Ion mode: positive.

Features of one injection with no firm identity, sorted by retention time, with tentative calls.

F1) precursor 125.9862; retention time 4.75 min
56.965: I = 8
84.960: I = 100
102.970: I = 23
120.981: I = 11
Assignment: Reads as calcium adduct ion (CaC3H4NO2+). Estimated probability 0.65.

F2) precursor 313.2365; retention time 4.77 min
71.086: I = 55 [C5H11+]
99.080: I = 42 [C6H11O+]
109.101: I = 54 [C8H13+]
141.128: I = 73 [C9H17O+]
169.123: I = 41 [C10H17O2+]
192.911: I = 47
248.900: I = 74
266.911: I = 50
277.216: I = 75 [C18H29O2+]
295.227: I = 100 [C18H31O3+]
Assignment: Tentative composition C18H33O4+. Estimated probability 0.72.
Candidates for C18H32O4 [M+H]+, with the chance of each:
- CCCCCC(=O)CCCC(=O)CCCCCCCC(=O)O (in silico), p=9%
- not listed, p=91%

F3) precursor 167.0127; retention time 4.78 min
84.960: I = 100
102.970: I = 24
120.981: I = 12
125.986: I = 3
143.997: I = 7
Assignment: Reads as inorganic or metal-containing ion. Estimated probability 0.80.

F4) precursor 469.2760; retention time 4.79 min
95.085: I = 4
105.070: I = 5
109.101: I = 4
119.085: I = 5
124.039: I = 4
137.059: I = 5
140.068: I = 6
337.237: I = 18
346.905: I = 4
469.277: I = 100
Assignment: By mass alone: 124.039 C6H6NO2+, 119.085 C9H11+, 109.101 C8H13+, 105.070 C8H9+, 95.085 C7H11+.

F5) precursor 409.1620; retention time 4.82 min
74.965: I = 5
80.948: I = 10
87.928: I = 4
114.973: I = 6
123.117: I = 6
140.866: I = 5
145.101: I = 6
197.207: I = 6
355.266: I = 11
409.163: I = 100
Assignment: Ion formula C22H26NaO6+; adduct and structure open. This ion alone may not settle the call.

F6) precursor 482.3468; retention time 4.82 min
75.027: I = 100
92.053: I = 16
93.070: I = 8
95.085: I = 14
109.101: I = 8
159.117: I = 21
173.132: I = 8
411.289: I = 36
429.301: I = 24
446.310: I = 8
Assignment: Ion formula C27H48NO6+; adduct and structure open. This scan alone may not settle the call. Some main peaks are unassigned, so the spectrum may be mixed.

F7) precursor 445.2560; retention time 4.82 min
94.908: I = 1
107.086: I = 1 [C8H11+]
126.022: I = 6
153.100: I = 2
328.141: I = 2
427.245: I = 13 [C24H36NaO5+]
445.256: I = 100 [C24H38NaO6+ precursor]
Assignment: Tentative composition C24H38NaO6+. Estimated probability 0.75.

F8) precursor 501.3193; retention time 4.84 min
95.086: I = 16 [C7H11+]
107.086: I = 11 [C8H11+]
109.101: I = 11 [C8H13+]
133.102: I = 10 [C10H13+]
137.046: I = 9
145.102: I = 10 [C11H13+]
147.117: I = 10 [C11H15+]
177.164: I = 29 [C13H21+]
187.148: I = 10 [C14H19+]
501.321: I = 100 [C30H45O6+ precursor]
Assignment: Tentative composition C30H45O6+. Estimated probability 0.75.

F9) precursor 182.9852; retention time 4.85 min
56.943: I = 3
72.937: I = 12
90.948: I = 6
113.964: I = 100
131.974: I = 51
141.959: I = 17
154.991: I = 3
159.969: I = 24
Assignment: Reads as inorganic or metal-containing ion. Estimated probability 0.80.

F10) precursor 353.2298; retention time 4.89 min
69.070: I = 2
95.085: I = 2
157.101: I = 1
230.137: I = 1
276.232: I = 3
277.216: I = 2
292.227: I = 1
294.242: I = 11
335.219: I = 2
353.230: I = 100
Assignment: Tentative composition C18H34NaO5+. This scan alone may not settle the call.

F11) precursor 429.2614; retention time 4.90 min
72.081: I = 5
81.070: I = 4 [C6H9+]
85.029: I = 29 [C4H5O2+]
90.995: I = 4
95.086: I = 7 [C7H11+]
113.096: I = 4 [C7H13O+]
429.263: I = 100 [C24H38NaO5+ precursor]
Assignment: Ion C24H38NaO5+, likely [M+Na]+ of C24H38O5; structure open. This scan alone may not settle the call. Estimated probability 0.76.
Candidates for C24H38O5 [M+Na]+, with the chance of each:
- 3-alpha-7-beta-12-keto, CC(CCC(=O)O)C1CCC2C3C(O)CC4CC(O)CCC4(C)C3CC(=O)C12C, p=12%
- not listed, p=88%

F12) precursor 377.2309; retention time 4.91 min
103.956: I = 6
131.086: I = 7 [C10H11+]
258.024: I = 6
275.201: I = 11 [C18H27O2+]
293.211: I = 12 [C18H29O3+]
325.235: I = 7
377.232: I = 100 [C22H33O5+ precursor]
Assignment: Tentative composition C22H33O5+. This scan alone may not settle the call. Estimated probability 0.79.

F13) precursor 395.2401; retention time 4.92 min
81.070: I = 8 [C6H9+]
100.076: I = 17
107.086: I = 5 [C8H11+]
117.070: I = 4 [C9H9+]
145.102: I = 6 [C11H13+]
147.081: I = 6 [C10H11O+]
222.914: I = 4
276.294: I = 4
335.219: I = 51 [C18H32NaO4+]
395.240: I = 100 [C20H36NaO6+ precursor]
Assignment: Tentative composition C20H36NaO6+. Estimated probability 0.74.

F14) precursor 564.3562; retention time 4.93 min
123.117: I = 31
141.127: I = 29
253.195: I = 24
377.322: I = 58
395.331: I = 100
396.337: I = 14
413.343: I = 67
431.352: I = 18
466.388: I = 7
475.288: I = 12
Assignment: Ion C28H54NO8S+, likely [M+NH4]+ of C28H50O8S; structure open.

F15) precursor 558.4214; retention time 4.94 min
51.894: I = 2
57.034: I = 3
59.050: I = 100 [C3H7O+]
60.046: I = 2
68.939: I = 2
117.091: I = 36 [C6H13O2+]
175.133: I = 14 [C9H19O3+]
238.037: I = 2
304.353: I = 2
474.048: I = 3
Assignment: Likely PPG (9), CC(O)COC(C)COC(C)COC(C)COC(C)COC(C)COC(C)COC(C)COC(C)CO (C27H56O10, [M+NH4]+). Likely class: Organooxygen compounds. Estimated probability 0.77.
Candidates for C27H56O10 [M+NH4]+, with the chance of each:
- PPG (9), CC(O)COC(C)COC(C)COC(C)COC(C)COC(C)COC(C)COC(C)COC(C)CO, p=77%
- not listed, p=23%

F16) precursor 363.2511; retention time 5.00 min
67.055: I = 6 [C5H7+]
71.050: I = 17 [C4H7O+]
81.070: I = 18 [C6H9+]
90.977: I = 31
93.070: I = 5 [C7H9+]
125.096: I = 5 [C8H13O+]
155.143: I = 13 [C10H19O+]
158.964: I = 13
173.118: I = 6 [C9H17O3+]
363.251: I = 100 [C22H35O4+ precursor]
Assignment: Tentative composition C22H35O4+. May be an in-source fragment. Estimated probability 0.85.

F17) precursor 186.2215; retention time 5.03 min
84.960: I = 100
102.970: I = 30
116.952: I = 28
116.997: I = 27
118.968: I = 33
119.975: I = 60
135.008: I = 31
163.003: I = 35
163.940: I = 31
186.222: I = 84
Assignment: Ion formula C12H28N+; adduct and structure open. Some main peaks are unassigned, so the spectrum may be mixed.

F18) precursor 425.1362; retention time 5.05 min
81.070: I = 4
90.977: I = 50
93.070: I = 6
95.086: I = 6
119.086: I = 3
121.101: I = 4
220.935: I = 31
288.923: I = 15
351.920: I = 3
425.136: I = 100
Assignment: Ion formula C22H26KO6+; adduct and structure open. This ion alone may not settle the call.

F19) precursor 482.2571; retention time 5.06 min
81.070: I = 7 [C6H9+]
95.085: I = 18 [C7H11+]
109.102: I = 9 [C8H13+]
121.101: I = 8 [C9H13+]
126.022: I = 39 [C2H8NO3S+]
151.076: I = 100 [C9H11O2+]
191.107: I = 22 [C12H15O2+]
207.176: I = 6
267.257: I = 6
332.189: I = 23 [C16H30NO4S+]
Assignment: Ion C25H40NO6S+, likely [M+H]+ of C25H39NO6S; structure open. Estimated probability 0.87.
Candidates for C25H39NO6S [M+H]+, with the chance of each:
- CC(=CCCC1(C)CCc2cc(O)c(C)c(C)c2O1)CCCC(C)C(=O)NCCS(=O)(=O)O (in silico), p=16%
- not listed, p=84%

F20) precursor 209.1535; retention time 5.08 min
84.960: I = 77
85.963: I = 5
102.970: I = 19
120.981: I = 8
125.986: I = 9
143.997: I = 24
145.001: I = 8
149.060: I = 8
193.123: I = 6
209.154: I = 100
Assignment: Ion formula C13H21O2+; adduct and structure open. This ion alone may not settle the call. Some main peaks are unassigned, so the spectrum may be mixed.

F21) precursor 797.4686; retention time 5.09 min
85.029: I = 27 [C4H5O2+]
95.086: I = 37 [C7H11+]
109.101: I = 35 [C8H13+]
127.039: I = 24 [C6H7O3+]
141.018: I = 100 [C6H5O4+]
163.148: I = 27 [C12H19+]
189.164: I = 27 [C14H21+]
203.180: I = 40 [C15H23+]
423.363: I = 67 [C30H47O+]
441.374: I = 42 [C30H49O2+]
Assignment: [M+H]+ of C42H68O14; a weak lead is Soyasaponin III, CC1(C)CC(O)C2(C)CCC3(C)C(=CCC4C5(C)CCC(OC6OC(C(=O)O)C(O)C(O)C6OC6OC(CO)C(O)C(O)C6O)C(C)(CO)C5CCC43C)C2C1 or something close to it. Estimated probability 0.52.
Candidates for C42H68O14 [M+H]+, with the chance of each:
- Soyasaponin III, CC1(C)CC(O)C2(C)CCC3(C)C(=CCC4C5(C)CCC(OC6OC(C(=O)O)C(O)C(O)C6OC6OC(CO)C(O)C(O)C6O)C(C)(CO)C5CCC43C)C2C1, p=29%
- not listed, p=71%

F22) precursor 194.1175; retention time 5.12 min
58.066: I = 17 [C3H8N+]
107.049: I = 3 [C7H7O+]
135.044: I = 56 [C8H7O2+]
136.048: I = 1
194.118: I = 100 [C11H16NO2+ precursor]
Assignment: [M]+ of C11H16NO2; best candidate, uncertain: (4-carboxyphenyl)methyl-trimethylazanium, C[N+](C)(C)Cc1ccc(C(=O)O)cc1. Estimated probability 0.58.
Candidates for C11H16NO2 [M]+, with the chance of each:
- (4-carboxyphenyl)methyl-trimethylazanium, C[N+](C)(C)Cc1ccc(C(=O)O)cc1, p=58%
- (3-carboxyphenyl)methyl-trimethylazanium, C[N+](C)(C)Cc1cccc(C(=O)O)c1, p=6%
- not listed, p=36%

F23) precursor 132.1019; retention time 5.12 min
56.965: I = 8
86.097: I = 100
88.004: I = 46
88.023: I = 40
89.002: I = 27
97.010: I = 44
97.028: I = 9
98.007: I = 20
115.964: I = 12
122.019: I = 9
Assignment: Ion C6H14NO2+, likely [M+H]+ of C6H13NO2; structure open. Some main peaks are unassigned, so the spectrum may be mixed.

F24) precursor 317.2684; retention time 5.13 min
69.070: I = 73 [C5H9+]
81.070: I = 53 [C6H9+]
83.086: I = 79 [C6H11+]
95.086: I = 55 [C7H11+]
97.101: I = 100 [C7H13+]
109.101: I = 38 [C8H13+]
111.117: I = 47 [C8H15+]
121.101: I = 35 [C9H13+]
245.226: I = 41 [C18H29+]
263.237: I = 50 [C18H31O+]
Assignment: [M+H]+ of C18H36O4; probably 9,10-Dihydroxystearic acid, CCCCCCCCC(O)C(O)CCCCCCCC(=O)O or a near isomer. Likely class: Fatty Acyls. Estimated probability 0.84.

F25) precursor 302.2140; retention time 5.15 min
69.070: I = 32 [C5H9+]
81.070: I = 59 [C6H9+]
83.086: I = 36 [C6H11+]
90.977: I = 30
95.086: I = 67 [C7H11+]
109.101: I = 53 [C8H13+]
165.164: I = 100 [C12H21+]
180.102: I = 36
189.164: I = 79 [C14H21+]
207.174: I = 43 [C14H23O+]
Assignment: Tentative composition C16H32NO2S+. This scan alone may not settle the call. Estimated probability 0.77.

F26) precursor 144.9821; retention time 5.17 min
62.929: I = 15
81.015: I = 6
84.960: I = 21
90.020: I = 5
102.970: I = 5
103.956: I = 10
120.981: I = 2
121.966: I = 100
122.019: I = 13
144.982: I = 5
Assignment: Reads as inorganic or metal-containing ion. Estimated probability 0.80.

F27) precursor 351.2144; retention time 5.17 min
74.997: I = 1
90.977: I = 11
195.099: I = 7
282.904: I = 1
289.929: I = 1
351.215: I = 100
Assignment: Ion formula C18H32NaO5+; adduct and structure open. This ion alone may not settle the call.

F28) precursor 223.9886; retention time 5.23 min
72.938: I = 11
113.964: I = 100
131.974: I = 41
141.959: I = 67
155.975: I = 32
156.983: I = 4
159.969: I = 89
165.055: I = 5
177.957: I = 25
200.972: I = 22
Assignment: Reads as inorganic or metal-containing ion. Estimated probability 0.80.

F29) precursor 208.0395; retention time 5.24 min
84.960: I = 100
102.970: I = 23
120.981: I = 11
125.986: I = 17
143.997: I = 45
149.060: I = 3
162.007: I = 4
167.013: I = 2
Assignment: Reads as calcium adduct ion (CaC7H10N3O2+). Estimated probability 0.80.

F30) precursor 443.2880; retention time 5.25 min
60.081: I = 5 [C3H10N+]
69.070: I = 2 [C5H9+]
85.029: I = 22 [C4H5O2+]
86.032: I = 1
95.086: I = 2 [C7H11+]
144.102: I = 1
149.096: I = 2 [C10H13O+]
153.100: I = 1
425.279: I = 2 [C24H38N2NaO3+]
443.289: I = 100 [C24H40N2NaO4+ precursor]
Assignment: Tentative composition C24H40N2NaO4+. This ion alone may not settle the call. Estimated probability 0.90.
